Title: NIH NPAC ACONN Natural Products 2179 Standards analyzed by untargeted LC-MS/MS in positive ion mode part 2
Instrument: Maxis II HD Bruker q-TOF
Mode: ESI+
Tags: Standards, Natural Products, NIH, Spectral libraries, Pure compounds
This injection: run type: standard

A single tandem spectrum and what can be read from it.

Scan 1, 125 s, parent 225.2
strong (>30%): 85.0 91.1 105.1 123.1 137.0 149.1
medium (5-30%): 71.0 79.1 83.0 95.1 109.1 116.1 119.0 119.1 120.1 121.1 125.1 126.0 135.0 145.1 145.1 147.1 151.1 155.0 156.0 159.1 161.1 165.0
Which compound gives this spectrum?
Tentative composition C13H21O3+. Estimated probability 0.68.
